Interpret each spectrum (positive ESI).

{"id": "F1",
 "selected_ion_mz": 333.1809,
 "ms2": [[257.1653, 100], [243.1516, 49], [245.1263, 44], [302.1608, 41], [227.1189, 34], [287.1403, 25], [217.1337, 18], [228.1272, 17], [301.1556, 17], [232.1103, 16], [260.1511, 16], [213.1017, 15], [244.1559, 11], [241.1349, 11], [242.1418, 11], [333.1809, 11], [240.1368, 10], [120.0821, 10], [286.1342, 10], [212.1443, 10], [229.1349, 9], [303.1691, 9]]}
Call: Likely formula C18H24N2O4 ([M+H]+, ion C18H25N2O4+). RT = 4.8 min.
Annotated peaks: 212.1443 C15H18N+; 213.1017 C13H13N2O+; 217.1337 C13H17N2O+; 227.1189 C14H15N2O+; 228.1272 C14H16N2O+•; 229.1349 C14H17N2O+; 232.1103 C14H16O3+•; 240.1368 C13H20O4+•; 241.1349 C15H17N2O+ (loss of C3H8O3); 242.1418 C15H18N2O+•; 257.1653 C16H21N2O+ (loss of C2H4O3); 287.1403 C16H19N2O3+ (loss of C2H6O); 301.1556 C17H21N2O3+ (loss of CH4O); 333.1809 C18H25N2O4+ precursor

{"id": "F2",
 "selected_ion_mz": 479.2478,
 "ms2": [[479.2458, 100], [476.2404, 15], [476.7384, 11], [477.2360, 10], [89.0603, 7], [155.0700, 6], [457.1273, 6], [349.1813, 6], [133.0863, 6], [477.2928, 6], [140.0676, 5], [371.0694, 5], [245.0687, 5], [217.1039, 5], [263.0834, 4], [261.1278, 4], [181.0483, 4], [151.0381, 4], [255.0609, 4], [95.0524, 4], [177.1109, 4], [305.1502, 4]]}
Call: Low-mass fragments fit 133.0863 C6H13O3+, 89.0603 C4H9O2+. Often a marker: 133.0863 (polyethylene glycol unit), 89.0603 (polyethylene glycol unit); isomers are possible. RT = 4.1 min

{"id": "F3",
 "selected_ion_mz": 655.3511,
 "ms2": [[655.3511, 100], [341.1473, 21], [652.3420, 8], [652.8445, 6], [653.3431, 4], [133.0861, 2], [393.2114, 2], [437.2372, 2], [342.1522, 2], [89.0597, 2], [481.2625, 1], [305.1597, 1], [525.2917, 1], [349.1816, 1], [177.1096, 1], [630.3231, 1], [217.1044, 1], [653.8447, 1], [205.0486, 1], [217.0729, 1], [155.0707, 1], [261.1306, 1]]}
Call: Low-mass fragments fit 133.0861 C6H13O3+, 89.0597 C4H9O2+. RT = 4.4 min

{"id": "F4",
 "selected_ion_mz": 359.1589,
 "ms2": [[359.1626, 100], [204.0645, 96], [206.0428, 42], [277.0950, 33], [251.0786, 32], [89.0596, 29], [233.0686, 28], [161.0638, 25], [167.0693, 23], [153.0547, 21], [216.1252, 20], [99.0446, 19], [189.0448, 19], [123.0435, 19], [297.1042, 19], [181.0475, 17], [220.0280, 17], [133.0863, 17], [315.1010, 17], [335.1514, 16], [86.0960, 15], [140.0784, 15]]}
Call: Low-mass fragments fit 153.0547 C8H9O3+, 133.0863 C6H13O3+, 99.0446 C5H7O2+, 89.0596 C4H9O2+, 86.0960 C5H12N+. Often a marker: 133.0863 (polyethylene glycol unit), 89.0596 (polyethylene glycol unit), 86.0960 (leucine or isoleucine immonium); isomers are possible. RT = 4.1 min

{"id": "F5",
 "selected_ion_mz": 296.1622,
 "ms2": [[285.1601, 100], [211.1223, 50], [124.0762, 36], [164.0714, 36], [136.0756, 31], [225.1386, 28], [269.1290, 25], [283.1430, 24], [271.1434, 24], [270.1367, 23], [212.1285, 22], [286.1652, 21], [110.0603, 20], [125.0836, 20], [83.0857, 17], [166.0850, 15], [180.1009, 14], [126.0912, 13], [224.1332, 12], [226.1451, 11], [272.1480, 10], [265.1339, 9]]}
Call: Low-mass fragments fit 124.0762 C7H10NO+, 110.0603 C6H8NO+, 83.0857 C6H11+. RT = 4.6 min

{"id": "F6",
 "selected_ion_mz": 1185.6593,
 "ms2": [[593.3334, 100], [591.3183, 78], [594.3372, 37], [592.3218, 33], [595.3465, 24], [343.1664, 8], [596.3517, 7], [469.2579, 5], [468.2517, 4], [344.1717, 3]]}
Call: Ion formula C66H89N8O12+; adduct and structure open. Another ion of the same compound would help confirm this. Much of the strong signal is not assigned to this ion. RT = 4.7 min

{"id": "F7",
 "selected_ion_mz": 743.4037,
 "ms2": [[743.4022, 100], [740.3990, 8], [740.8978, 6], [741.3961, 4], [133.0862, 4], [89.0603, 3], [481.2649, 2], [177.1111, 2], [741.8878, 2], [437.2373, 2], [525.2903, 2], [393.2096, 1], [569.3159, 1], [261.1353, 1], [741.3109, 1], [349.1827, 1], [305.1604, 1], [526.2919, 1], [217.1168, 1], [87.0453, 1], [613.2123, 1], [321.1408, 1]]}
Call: Low-mass fragments fit 133.0862 C6H13O3+, 89.0603 C4H9O2+. Often a marker: 133.0862 (polyethylene glycol unit), 89.0603 (polyethylene glycol unit); isomers are possible. RT = 4.6 min

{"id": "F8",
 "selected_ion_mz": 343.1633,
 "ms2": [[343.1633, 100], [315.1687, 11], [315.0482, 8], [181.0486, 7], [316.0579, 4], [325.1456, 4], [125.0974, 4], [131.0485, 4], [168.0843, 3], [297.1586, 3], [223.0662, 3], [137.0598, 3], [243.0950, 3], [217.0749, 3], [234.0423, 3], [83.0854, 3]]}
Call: Tentative composition C17H24N2NaO4+. This scan alone may not settle the call. RT = 4.5 min

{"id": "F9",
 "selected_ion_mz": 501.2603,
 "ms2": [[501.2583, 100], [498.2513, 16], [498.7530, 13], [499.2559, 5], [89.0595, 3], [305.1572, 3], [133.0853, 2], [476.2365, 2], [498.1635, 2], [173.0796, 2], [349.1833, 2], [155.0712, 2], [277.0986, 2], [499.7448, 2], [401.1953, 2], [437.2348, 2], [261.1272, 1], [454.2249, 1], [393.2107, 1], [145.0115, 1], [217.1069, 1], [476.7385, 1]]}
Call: Low-mass fragments fit 155.0712 C8H11O3+, 89.0595 C4H9O2+. Often a marker: 89.0595 (polyethylene glycol unit); isomers are possible. RT = 4.1 min

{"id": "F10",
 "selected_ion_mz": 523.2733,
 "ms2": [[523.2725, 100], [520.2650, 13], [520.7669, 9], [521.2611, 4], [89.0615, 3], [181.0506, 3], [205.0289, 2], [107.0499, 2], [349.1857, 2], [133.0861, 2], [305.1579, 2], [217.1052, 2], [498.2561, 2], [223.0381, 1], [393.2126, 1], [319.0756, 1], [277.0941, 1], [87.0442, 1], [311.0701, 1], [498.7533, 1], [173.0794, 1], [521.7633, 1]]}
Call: Low-mass fragments fit 133.0861 C6H13O3+, 107.0499 C7H7O+, 87.0442 C4H7O2+. RT = 4.2 min

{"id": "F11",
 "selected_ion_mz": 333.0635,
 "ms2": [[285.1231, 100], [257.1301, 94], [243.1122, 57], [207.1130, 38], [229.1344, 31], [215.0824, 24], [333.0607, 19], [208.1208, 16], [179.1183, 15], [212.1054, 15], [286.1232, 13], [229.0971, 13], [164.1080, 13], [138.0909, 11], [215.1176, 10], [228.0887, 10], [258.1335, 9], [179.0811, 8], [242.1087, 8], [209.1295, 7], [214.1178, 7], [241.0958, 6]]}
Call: Ion formula C12H14N4NaO4S+; adduct and structure open. Another ion of the same compound would help confirm this. Much of the strong signal is not assigned to this ion. RT = 4.5 min

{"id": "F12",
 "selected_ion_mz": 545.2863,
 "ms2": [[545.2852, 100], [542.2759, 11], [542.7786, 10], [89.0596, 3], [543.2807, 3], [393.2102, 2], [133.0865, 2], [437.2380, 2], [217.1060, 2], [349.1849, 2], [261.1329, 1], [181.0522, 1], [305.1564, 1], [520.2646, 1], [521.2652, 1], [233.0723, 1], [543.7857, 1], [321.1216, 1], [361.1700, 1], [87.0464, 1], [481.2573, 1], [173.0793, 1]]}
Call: Low-mass fragments fit 133.0865 C6H13O3+, 89.0596 C4H9O2+. Often a marker: 133.0865 (polyethylene glycol unit), 89.0596 (polyethylene glycol unit); isomers are possible. RT = 4.2 min

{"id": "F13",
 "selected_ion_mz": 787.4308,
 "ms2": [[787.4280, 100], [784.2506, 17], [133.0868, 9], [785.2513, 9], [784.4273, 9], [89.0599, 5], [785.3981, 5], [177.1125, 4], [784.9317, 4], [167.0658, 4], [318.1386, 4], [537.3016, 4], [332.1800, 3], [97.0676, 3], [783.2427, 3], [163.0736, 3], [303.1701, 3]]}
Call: Low-mass fragments fit 133.0868 C6H13O3+, 89.0599 C4H9O2+. Often a marker: 133.0868 (polyethylene glycol unit), 89.0599 (polyethylene glycol unit); isomers are possible. RT = 4.6 min

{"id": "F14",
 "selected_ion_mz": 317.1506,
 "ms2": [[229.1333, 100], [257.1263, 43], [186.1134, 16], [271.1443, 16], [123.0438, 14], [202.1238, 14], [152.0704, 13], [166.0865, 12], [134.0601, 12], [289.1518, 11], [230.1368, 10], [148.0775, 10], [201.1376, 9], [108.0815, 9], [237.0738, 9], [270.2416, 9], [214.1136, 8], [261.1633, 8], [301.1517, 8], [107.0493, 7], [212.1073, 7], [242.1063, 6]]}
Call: Tentative composition C17H21N2O4+. RT = 4.6 min.
Annotated peaks: 107.0493 C7H7O+; 108.0815 C7H10N+; 123.0438 C7H7O2+; 134.0601 C8H8NO+; 152.0704 C8H10NO2+; 166.0865 C9H12NO2+; 186.1134 C9H16NO3+; 202.1238 C13H16NO+; 212.1073 C14H14NO+; 229.1333 C14H17N2O+ (loss of C3H4O3); 271.1443 C16H19N2O2+ (loss of CH2O2)

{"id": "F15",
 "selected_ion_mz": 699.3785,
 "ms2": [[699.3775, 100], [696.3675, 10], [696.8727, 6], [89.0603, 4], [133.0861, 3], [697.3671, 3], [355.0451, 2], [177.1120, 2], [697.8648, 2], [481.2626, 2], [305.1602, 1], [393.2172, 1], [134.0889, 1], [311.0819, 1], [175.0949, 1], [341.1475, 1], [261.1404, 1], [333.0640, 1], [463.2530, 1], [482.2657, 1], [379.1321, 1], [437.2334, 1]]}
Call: Low-mass fragments fit 133.0861 C6H13O3+, 89.0603 C4H9O2+. Often a marker: 133.0861 (polyethylene glycol unit), 89.0603 (polyethylene glycol unit); isomers are possible. RT = 4.5 min

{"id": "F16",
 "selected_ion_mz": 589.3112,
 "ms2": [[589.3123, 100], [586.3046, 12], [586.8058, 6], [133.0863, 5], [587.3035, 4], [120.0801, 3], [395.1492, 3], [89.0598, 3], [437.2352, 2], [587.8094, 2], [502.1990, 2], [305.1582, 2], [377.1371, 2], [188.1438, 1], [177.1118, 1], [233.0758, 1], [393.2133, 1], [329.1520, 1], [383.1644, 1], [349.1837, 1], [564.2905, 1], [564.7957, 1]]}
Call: Low-mass fragments fit 133.0863 C6H13O3+, 89.0598 C4H9O2+. Often a marker: 133.0863 (polyethylene glycol unit), 89.0598 (polyethylene glycol unit); isomers are possible. RT = 4.3 min

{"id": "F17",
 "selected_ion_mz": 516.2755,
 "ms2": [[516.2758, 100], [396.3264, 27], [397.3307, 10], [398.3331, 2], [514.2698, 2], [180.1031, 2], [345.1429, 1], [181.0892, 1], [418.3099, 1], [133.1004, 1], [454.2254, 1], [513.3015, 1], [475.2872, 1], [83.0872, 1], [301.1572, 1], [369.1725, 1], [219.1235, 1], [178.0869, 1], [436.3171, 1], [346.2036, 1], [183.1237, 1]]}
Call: Tentative composition C27H43NNaO5S+. RT = 4.8 min

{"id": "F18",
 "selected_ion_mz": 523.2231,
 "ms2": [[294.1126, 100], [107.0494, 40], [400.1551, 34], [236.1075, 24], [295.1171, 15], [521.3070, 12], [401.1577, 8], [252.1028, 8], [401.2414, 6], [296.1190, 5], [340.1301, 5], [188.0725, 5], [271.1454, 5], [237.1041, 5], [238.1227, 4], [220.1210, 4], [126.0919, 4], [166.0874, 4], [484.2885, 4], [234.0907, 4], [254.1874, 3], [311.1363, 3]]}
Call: Tentative composition C32H31N2O5+. RT = 4.8 min.
Annotated peaks: 107.0494 C7H7O+; 236.1075 C16H14NO+; 238.1227 C16H16NO+; 252.1028 C16H14NO2+; 271.1454 C16H19N2O2+; 294.1126 C18H16NO3+; 400.1551 C25H22NO4+

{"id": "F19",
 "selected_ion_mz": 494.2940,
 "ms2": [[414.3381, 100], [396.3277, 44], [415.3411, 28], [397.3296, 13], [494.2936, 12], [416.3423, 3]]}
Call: Likely formula C27H43NO5S ([M+H]+, ion C27H44NO5S+). RT = 4.8 min.
Annotated peaks: 396.3277 C27H42NO+ (loss of H2O4S); 414.3381 C27H44NO2+ (loss of SO3); 494.2936 C27H44NO5S+ precursor

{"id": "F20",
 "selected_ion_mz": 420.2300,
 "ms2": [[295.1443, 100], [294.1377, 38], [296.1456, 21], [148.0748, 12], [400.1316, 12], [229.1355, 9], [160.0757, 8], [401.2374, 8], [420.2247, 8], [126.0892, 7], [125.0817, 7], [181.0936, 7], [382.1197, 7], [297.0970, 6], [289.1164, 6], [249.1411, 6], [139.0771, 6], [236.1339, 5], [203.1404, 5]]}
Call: Tentative composition C25H30N3O3+. This scan alone may not settle the call. RT = 4.7 min.
Annotated peaks: 160.0757 C10H10NO+; 203.1404 C9H19N2O3+; 294.1377 C18H18N2O2+•; 295.1443 C18H19N2O2+; 420.2247 C25H30N3O3+ precursor

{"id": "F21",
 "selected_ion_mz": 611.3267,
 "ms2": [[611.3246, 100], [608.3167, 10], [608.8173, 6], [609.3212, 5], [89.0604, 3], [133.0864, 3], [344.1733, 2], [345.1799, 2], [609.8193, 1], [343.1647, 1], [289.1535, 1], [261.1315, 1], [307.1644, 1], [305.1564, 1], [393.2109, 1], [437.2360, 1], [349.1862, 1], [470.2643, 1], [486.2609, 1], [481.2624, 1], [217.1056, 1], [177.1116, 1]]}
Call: Low-mass fragments fit 133.0864 C6H13O3+, 89.0604 C4H9O2+. Often a marker: 133.0864 (polyethylene glycol unit), 89.0604 (polyethylene glycol unit); isomers are possible. RT = 4.3 min

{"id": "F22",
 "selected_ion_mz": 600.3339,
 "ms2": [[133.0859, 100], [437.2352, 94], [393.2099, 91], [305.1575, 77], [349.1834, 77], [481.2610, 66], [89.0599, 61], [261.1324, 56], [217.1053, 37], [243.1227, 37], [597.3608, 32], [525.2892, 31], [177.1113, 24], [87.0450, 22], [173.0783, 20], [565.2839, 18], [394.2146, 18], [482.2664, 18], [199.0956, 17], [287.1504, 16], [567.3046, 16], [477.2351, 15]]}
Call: Low-mass fragments fit 89.0599 C4H9O2+. Often a marker: 89.0599 (polyethylene glycol unit); isomers are possible. RT = 4.4 min

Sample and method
Organism or sample type: Homo sapiens
Mass spectrometer: maXis
Study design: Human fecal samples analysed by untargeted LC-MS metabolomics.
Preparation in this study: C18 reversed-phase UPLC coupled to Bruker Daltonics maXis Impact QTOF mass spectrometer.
This injection: material: feces; method: C18 reversed-phase UPLC, Bruker maXis Impact QTOF
Title: ONR - Human- QTOF
Tags: human, fecal
